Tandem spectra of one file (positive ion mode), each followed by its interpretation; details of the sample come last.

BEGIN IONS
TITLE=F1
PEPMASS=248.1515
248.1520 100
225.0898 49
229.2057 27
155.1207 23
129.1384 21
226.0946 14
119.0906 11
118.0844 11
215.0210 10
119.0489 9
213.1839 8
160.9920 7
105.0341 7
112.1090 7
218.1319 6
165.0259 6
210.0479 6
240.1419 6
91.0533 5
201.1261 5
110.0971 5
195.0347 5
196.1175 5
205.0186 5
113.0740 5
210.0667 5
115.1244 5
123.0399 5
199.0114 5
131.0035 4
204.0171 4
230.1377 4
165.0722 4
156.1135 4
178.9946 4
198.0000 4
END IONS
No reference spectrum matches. No confident formula. By mass alone: 129.1384 C7H17N2+, 110.0971 C7H12N+. It comes off at 2.3 min.

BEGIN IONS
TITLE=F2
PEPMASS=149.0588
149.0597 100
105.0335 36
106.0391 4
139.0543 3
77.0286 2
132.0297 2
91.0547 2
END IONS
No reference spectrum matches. Tentative formulas, best first: C9H9O2+, score 0.59. Under C9H9O2+: assigned ions: 105.0335 C7H5O+, 91.0547 C7H7+. It comes off at 2.3 min.

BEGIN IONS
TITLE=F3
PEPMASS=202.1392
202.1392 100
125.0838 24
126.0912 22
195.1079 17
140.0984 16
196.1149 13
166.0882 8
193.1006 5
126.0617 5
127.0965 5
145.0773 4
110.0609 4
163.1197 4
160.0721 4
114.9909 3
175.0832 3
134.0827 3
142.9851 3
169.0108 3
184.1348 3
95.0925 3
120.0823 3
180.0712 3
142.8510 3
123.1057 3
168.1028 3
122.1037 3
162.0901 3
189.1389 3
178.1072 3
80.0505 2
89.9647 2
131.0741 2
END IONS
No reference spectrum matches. No confident formula. It comes off at 2.4 min.

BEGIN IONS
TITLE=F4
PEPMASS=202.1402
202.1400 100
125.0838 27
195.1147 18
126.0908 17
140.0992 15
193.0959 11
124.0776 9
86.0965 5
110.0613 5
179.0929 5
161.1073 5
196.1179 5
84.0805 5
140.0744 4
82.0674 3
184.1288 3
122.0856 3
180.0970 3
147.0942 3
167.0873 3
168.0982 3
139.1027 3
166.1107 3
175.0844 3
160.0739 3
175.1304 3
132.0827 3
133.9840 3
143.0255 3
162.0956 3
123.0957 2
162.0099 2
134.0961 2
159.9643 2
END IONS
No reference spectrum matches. No confident formula. Mass differences fit H2O to 184.1288. It comes off at 2.4 min.

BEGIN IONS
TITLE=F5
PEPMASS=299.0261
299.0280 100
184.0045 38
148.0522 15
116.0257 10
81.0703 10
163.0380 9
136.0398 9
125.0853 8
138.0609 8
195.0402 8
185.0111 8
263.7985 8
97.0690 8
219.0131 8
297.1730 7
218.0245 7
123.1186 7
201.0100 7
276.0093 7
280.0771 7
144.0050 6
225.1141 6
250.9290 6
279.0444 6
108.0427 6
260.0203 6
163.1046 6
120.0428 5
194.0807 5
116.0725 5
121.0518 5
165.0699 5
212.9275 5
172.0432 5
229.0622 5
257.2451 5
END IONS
Tentative composition C10H11N4O3S2+. A better scan would help confirm this. It comes off at 2.5 min.

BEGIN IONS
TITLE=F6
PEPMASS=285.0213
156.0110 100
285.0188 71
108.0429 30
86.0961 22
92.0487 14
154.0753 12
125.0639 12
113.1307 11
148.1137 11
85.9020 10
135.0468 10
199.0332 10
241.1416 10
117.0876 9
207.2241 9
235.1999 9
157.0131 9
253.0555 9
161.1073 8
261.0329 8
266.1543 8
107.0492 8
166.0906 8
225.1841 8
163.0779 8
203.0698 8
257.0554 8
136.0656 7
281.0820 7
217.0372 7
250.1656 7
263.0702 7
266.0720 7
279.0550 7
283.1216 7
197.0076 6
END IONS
[M+H]+ of C10H9ClN4O2S; best candidate, uncertain: Sulfachloropyridazine, Nc1ccc(S(=O)(=O)Nc2ccc(Cl)nn2)cc1. Likely class: Benzene and substituted derivatives. It comes off at 2.5 min.
Annotated peaks: 285.0188 = precursor; 156.0110 = C6H6NO2S+ loss of C4H4ClN3; 107.0492 = C7H7O+ loss of C3H3ClN4OS; 92.0487 = C6H6N+ loss of C4H4ClN3O2S
Chance of each structure for C10H9ClN4O2S [M+H]+: Sulfachloropyridazine, Nc1ccc(S(=O)(=O)Nc2ccc(Cl)nn2)cc1, p=0.56; Sulfaclozine, Nc1ccc(S(=O)(=O)Nc2cncc(Cl)n2)cc1, p=0.37; other, p=0.07

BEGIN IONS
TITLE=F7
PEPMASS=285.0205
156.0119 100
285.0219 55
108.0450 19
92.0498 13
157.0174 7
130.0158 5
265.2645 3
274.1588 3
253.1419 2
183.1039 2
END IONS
[M+H]+ of C10H9ClN4O2S, probably Sulfachloropyridazine, Nc1ccc(S(=O)(=O)Nc2ccc(Cl)nn2)cc1. It comes off at 2.5 min.
Annotated peaks: 285.0219 = precursor; 156.0119 = C6H6NO2S+ (*S(=O)(=O)c1ccc(N)cc1); 130.0158 = C4H5ClN3+ (*Nc1ccc(Cl)nn1); 108.0450 = C6H6NO+ loss of C4H4ClN3OS; 92.0498 = C6H6N+ (*c1ccc(N)cc1)
Chance of each structure for C10H9ClN4O2S [M+H]+: Sulfachloropyridazine, Nc1ccc(S(=O)(=O)Nc2ccc(Cl)nn2)cc1, p=0.89; Sulfaclozine, Nc1ccc(S(=O)(=O)Nc2cncc(Cl)n2)cc1, p=0.04; other, p=0.07

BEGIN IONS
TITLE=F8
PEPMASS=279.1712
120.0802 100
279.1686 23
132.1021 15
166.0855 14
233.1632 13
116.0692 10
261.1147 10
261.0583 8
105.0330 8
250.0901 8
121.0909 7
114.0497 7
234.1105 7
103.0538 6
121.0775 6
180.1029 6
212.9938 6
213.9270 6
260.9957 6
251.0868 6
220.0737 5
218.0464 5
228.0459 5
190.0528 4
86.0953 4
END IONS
C15H23N2O3+; most likely C15H22N2O3 as [M+H]+. No structure assigned. Likely class: Carboxylic acids and derivatives. It comes off at 2.5 min.
Annotated peaks: 279.1686 = precursor; 233.1632 = C14H21N2O+ loss of CH2O2; 180.1029 = C10H14NO2+ loss of C5H9NO; 166.0855 = C9H12NO2+ loss of C6H11NO; 132.1021 = C6H14NO2+ loss of C9H9NO; 120.0802 = C8H10N+ loss of C7H13NO3; 105.0330 = C7H5O+ loss of C8H18N2O2; 103.0538 = C8H7+ loss of C7H16N2O3; 86.0953 = C5H12N+ loss of C10H11NO3

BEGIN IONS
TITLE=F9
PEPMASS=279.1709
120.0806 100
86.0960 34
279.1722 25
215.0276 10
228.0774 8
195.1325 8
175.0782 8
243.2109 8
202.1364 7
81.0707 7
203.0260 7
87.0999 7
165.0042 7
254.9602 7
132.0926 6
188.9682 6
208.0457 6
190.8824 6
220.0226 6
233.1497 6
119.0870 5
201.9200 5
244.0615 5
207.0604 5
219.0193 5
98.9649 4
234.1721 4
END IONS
[M+H]+ of C15H22N2O3; a weak lead is H-Leu-Phe-OH, CC(C)CC(N)C(=O)NC(Cc1ccccc1)C(=O)O or something close to it. Likely class: Carboxylic acids and derivatives. It comes off at 2.5 min.
Annotated peaks: 279.1722 = precursor; 120.0806 = C8H10N+ loss of C7H13NO3; 86.0960 = C5H12N+ loss of C10H11NO3; 81.0707 = C6H9+ loss of C9H14N2O3

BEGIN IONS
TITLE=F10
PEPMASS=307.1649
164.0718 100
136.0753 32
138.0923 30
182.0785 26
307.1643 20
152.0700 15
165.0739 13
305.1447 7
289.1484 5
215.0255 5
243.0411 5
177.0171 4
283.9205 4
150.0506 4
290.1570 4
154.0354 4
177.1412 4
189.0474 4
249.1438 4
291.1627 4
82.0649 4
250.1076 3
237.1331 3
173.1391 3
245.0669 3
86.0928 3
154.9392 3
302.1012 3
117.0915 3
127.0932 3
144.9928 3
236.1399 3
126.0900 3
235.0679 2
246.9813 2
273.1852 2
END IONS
Tentative composition C16H23N2O4+. A better scan would help confirm this. It comes off at 2.7 min.
Annotated peaks: 307.1643 = precursor; 177.0171 = C9H5O4+ loss of C7H18N2; 164.0718 = C9H10NO2+ loss of C7H13NO2; 152.0700 = C8H10NO2+ loss of C8H13NO2; 138.0923 = C8H12NO+ loss of C8H11NO3; 136.0753 = C8H10NO+ loss of C8H13NO3

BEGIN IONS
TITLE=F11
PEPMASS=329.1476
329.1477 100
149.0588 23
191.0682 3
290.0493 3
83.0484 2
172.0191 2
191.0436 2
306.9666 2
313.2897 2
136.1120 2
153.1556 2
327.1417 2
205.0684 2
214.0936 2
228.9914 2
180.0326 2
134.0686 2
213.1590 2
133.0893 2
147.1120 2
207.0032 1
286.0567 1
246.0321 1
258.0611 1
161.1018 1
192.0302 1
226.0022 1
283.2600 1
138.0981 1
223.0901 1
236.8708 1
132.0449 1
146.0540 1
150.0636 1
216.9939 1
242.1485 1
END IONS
[M+Na]+ of C16H22N2O4, probably COc1cc(C=CC(=O)NCCCCNC(C)=O)ccc1O. This ion alone may not settle the call. It comes off at 2.7 min.
Annotated peaks: 192.0302 = C9H6NO4+ loss of C7H16NNa; 191.0682 = C9H12NaO3+ loss of C7H10N2O; 191.0436 = C7H8N2NaO3+ loss of C9H14O; 149.0588 = C9H9O2+ (*C=Cc1ccc(O)c(OC)c1); 147.1120 = C6H15N2O2+ loss of C10H7NaO2; 136.1120 = C9H14N+ loss of C7H8NNaO4; 132.0449 = C8H6NO+ loss of C8H16NNaO3; 83.0484 = C5H7O+

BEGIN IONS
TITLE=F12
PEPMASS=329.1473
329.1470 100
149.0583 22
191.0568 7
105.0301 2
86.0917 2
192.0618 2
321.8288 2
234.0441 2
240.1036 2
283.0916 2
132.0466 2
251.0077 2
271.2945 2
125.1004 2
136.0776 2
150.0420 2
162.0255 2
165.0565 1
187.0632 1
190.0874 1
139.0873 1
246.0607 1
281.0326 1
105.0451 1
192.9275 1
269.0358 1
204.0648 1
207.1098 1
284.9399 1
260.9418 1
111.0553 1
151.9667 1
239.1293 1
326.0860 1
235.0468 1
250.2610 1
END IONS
C16H22N2NaO4+; most likely C16H22N2O4 as [M+Na]+. No structure assigned. This ion alone may not settle the call. It comes off at 2.7 min.
Annotated peaks: 329.1470 = precursor; 240.1036 = C15H14NO2+ loss of CH8NNaO2; 239.1293 = C13H19O4+ loss of C3H3N2Na; 207.1098 = C9H16N2NaO2+ loss of C7H6O2; 190.0874 = C11H12NO2+ loss of C5H10NNaO2; 149.0583 = C7H10NaO2+ loss of C9H12N2O2; 139.0873 = C7H11N2O+ loss of C9H11NaO3; 111.0553 = C5H7N2O+; 105.0451 = C6H5N2+

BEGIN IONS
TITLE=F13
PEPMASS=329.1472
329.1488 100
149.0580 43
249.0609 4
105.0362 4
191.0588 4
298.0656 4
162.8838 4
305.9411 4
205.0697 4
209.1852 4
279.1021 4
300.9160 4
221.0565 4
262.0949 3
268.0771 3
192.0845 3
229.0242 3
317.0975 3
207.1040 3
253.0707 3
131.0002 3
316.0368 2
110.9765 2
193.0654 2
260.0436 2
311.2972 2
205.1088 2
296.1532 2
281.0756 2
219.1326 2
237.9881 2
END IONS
Tentative composition C16H22N2NaO4+. It comes off at 2.8 min.
Annotated peaks: 329.1488 = precursor; 219.1326 = C9H19N2O4+ loss of C7H3Na; 193.0654 = C14H9O+ loss of C2H13N2NaO3; 149.0580 = C7H10NaO2+ loss of C9H12N2O2

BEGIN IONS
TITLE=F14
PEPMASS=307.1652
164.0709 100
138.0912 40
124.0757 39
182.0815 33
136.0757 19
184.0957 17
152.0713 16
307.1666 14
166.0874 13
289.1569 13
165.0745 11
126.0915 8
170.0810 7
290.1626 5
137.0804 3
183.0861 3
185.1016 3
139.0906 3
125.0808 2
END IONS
C16H23N2O4+; most likely C16H22N2O4 as [M+H]+. No structure assigned. A better scan would help confirm this. It comes off at 2.8 min.
Annotated peaks: 307.1666 = precursor; 289.1569 = C16H21N2O3+ loss of H2O; 184.0957 = C9H14NO3+ loss of C7H9NO; 182.0815 = C9H12NO3+ loss of C7H11NO; 170.0810 = C8H12NO3+ loss of C8H11NO; 166.0874 = C9H12NO2+ loss of C7H11NO2; 164.0709 = C9H10NO2+ loss of C7H13NO2; 152.0713 = C8H10NO2+ loss of C8H13NO2; 138.0912 = C8H12NO+ loss of C8H11NO3; 136.0757 = C8H10NO+ loss of C8H13NO3; 126.0915 = C7H12NO+ loss of C9H11NO3; 124.0757 = C7H10NO+ loss of C9H13NO3

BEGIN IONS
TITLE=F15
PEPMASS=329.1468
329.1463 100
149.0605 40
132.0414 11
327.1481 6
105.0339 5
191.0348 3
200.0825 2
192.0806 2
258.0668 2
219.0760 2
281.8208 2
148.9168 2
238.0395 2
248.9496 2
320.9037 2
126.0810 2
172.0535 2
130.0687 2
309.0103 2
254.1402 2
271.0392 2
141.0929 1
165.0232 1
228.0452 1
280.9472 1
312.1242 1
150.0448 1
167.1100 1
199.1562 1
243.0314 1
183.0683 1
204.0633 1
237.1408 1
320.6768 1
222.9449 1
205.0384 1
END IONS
Tentative composition C16H22N2NaO4+. This ion alone may not settle the call. It comes off at 2.8 min.
Annotated peaks: 329.1463 = precursor; 219.0760 = C11H11N2O3+ loss of C5H11NaO; 192.0806 = C14H10N+ loss of C2H12NNaO4; 191.0348 = C10H7O4+ loss of C6H15N2Na; 149.0605 = C9H9O2+ loss of C7H13N2NaO2; 132.0414 = C6H7NNaO+ loss of C10H15NO3; 105.0339 = C7H5O+

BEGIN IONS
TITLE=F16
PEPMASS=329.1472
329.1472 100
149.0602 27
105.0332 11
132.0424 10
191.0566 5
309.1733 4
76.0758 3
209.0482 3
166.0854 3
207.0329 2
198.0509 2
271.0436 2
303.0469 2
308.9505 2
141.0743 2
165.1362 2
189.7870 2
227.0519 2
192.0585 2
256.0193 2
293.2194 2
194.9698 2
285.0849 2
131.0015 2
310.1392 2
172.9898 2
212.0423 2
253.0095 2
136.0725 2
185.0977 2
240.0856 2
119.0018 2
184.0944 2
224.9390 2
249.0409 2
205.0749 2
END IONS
Tentative composition C16H22N2NaO4+. It comes off at 2.8 min.
Annotated peaks: 329.1472 = precursor; 285.0849 = C13H14N2NaO4+ loss of C3H8; 205.0749 = C14H9N2+ loss of C2H13NaO4; 185.0977 = C13H13O+ loss of C3H9N2NaO3; 184.0944 = C7H15NNaO3+ loss of C9H7NO; 166.0854 = C9H12NO2+ loss of C7H10NNaO2; 165.1362 = C8H18N2Na+ loss of C8H4O4; 149.0602 = C9H9O2+ loss of C7H13N2NaO2; 136.0725 = C6H11NNaO+ loss of C10H11NO3; 132.0424 = C6H7NNaO+ loss of C10H15NO3; 105.0332 = C7H5O+; 76.0758 = C3H10NO+

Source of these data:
Organism: Homo sapiens
MS platform: impact
Clinical group: healthy
Method: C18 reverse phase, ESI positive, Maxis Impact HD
Time: day 24
Extract: ethanol-water (9:1)
Material: feces
Data set: Malawi Legume Study
Tags: Stool, metabolomics
Repository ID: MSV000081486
